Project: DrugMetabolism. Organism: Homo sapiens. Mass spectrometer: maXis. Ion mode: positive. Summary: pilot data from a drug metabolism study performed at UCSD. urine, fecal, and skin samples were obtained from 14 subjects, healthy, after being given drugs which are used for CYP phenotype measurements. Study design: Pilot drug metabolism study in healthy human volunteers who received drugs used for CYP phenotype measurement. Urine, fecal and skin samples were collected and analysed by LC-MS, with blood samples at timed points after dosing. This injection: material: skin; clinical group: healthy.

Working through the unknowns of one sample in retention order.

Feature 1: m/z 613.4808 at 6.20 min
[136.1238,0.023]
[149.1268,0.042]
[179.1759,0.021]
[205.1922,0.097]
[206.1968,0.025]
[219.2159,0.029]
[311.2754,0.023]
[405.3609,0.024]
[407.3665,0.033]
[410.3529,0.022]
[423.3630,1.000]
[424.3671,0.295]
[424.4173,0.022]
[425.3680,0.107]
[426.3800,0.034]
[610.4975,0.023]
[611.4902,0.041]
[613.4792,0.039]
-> Ion formula probably C39H65O5+.
Annotated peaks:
205.1922 C15H25+
423.3630 C30H47O+
613.4792 C39H65O5+ (precursor)

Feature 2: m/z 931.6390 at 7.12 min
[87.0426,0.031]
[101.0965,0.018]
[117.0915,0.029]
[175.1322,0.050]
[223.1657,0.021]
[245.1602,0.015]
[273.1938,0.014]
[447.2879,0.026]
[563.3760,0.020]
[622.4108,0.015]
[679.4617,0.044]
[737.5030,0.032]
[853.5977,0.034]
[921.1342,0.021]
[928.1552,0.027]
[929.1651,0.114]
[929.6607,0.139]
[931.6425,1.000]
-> By mass alone: 117.0915 C6H13O2+, 87.0426 C4H7O2+. No formula scored well. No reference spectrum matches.

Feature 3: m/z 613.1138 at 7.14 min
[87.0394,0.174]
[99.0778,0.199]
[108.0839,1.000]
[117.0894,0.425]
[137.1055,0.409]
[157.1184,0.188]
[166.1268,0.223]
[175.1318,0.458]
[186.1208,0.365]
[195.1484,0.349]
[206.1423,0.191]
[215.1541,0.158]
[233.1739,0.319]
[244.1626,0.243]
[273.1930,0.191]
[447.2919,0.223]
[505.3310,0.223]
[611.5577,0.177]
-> Reads as siloxane background ion. A better scan would help confirm this.

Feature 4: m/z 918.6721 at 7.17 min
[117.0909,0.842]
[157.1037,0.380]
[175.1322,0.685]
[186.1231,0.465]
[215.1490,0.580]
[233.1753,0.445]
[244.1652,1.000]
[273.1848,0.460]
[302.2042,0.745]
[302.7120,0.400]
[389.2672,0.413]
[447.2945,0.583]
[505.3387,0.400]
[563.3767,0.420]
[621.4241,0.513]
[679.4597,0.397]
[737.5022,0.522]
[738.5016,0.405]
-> No formula scored well. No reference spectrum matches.

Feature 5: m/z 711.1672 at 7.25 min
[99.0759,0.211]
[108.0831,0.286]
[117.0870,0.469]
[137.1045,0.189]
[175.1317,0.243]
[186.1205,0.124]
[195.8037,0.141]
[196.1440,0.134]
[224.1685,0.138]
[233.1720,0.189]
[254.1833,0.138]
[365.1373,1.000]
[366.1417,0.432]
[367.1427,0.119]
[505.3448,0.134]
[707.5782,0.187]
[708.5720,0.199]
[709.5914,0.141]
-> Ion formula probably C36H32NaO14+. Some main peaks are unassigned, so the spectrum may be mixed.

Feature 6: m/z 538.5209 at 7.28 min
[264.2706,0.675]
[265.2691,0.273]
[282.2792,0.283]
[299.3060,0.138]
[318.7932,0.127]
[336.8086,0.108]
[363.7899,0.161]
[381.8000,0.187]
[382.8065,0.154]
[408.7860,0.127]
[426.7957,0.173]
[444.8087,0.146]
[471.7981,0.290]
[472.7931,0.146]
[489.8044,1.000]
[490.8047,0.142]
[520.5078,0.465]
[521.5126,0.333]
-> Ion formula C34H68NO3+; adduct and structure open. Some main peaks are unassigned, so the spectrum may be mixed.
